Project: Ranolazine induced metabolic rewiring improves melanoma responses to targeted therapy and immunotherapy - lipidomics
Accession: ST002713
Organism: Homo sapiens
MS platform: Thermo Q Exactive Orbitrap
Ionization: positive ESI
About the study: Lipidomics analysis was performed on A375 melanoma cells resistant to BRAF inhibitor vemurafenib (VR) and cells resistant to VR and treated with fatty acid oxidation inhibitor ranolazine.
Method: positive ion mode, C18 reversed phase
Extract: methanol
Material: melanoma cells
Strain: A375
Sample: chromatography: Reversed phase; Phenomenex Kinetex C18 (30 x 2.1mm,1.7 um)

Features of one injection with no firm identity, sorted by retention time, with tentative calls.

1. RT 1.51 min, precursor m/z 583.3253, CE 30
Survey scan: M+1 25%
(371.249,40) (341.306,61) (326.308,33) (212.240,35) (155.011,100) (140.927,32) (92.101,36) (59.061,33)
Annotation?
Ion formula probably C27H52O11P+. This scan alone may not settle the call.

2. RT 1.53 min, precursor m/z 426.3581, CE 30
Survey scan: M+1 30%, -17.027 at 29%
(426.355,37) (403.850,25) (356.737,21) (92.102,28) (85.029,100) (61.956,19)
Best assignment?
Ion formula probably C25H48NO4+. Likely class: Fatty Acyls.
Peaks: 85.029 = C4H5O2+

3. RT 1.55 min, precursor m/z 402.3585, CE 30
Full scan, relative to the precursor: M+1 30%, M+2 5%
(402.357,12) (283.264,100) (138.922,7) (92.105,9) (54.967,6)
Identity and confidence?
Ion formula probably C23H48NO4+. This scan alone may not settle the call.
Peaks: 402.357 = precursor; 283.264 = C18H35O2+

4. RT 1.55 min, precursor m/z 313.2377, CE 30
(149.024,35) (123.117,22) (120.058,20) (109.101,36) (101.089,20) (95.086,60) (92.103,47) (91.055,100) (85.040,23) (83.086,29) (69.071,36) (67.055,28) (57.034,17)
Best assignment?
C18H33O4+; most likely C18H32O4 as [M+H]+. No structure assigned. The spectrum may be mixed.
Peaks: 123.117 = C9H15+; 120.058 = C8H8O+•; 109.101 = C8H13+; 95.086 = C7H11+; 91.055 = C7H7+; 83.086 = C6H11+; 69.071 = C5H9+; 67.055 = C5H7+; 57.034 = C3H5O+

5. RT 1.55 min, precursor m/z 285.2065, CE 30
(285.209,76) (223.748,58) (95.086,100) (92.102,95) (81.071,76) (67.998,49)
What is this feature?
Ion formula probably C16H29O4+. This scan alone may not settle the call. The spectrum may be mixed.

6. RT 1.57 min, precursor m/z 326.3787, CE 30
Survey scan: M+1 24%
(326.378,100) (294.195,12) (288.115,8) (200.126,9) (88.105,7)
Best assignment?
Ion formula probably C22H48N+.

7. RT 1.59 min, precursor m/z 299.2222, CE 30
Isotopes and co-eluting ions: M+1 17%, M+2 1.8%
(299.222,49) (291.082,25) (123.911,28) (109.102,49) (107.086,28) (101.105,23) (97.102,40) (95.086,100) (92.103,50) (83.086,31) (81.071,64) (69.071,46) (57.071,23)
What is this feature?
Ion formula probably C17H31O4+.
Peaks: 299.222 = precursor; 109.102 = C8H13+; 107.086 = C8H11+; 97.102 = C7H13+; 95.086 = C7H11+; 83.086 = C6H11+; 81.071 = C6H9+; 69.071 = C5H9+; 57.071 = C4H9+

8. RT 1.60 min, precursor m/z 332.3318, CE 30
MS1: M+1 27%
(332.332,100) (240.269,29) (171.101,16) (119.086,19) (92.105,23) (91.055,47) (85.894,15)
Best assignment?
[M]+ of C23H42N; a weak lead is Benzyl-dimethyl-tetradecylammonium, CCCCCCCCCCCCCC[N+](C)(C)Cc1ccccc1 or something close to it.

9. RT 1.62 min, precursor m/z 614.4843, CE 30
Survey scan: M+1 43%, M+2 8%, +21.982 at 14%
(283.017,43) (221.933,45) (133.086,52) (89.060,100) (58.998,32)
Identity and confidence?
[M+NH4]+ of C31H64O10; a weak lead is CCCCCCCCCCCCCOCCOCCOCCOCCOCCOCCOCCOCCOCCO or something close to it.
Peaks: 133.086 = C6H13O3+; 89.060 = C4H9O2+
Structure candidates for C31H64O10 [M+NH4]+, most likely first: CCCCCCCCCCCCCOCCOCCOCCOCCOCCOCCOCCOCCOCCO (0.37); not listed (0.63)

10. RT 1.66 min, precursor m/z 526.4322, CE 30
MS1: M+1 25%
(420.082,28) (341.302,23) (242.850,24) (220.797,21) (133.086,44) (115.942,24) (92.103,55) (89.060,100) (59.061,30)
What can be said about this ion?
Ion formula probably C27H60NO8+. Much of the strong signal is not assigned to this ion.

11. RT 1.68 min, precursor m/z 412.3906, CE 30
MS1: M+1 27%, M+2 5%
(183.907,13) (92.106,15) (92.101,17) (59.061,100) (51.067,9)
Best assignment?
Small ions: 59.061 C2H7N2+. Candidate ion formulas, none certain: C24H50N3O2+ (score 0.20, explains 41%). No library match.

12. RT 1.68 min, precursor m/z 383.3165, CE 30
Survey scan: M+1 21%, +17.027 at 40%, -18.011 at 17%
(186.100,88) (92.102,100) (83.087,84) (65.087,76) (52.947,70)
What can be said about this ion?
Ion formula probably C23H43O4+. This ion alone may not settle the call. Much of the strong signal is not assigned to this ion.

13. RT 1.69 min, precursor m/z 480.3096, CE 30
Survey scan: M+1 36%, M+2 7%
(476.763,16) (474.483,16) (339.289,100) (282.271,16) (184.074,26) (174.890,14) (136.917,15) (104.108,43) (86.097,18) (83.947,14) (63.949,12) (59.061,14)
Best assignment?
Composition C23H47NO7P+; not identified further.

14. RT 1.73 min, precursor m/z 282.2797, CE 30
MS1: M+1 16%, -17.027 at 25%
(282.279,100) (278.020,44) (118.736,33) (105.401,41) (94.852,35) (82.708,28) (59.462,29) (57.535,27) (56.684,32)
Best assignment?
Ion formula probably C18H36NO+. This scan alone may not settle the call. Much of the strong signal is not assigned to this ion.

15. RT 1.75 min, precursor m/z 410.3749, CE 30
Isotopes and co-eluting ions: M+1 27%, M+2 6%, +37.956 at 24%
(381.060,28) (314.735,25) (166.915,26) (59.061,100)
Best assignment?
Ion formula probably C27H49NNa+. This ion alone may not settle the call. Much of the strong signal is not assigned to this ion.
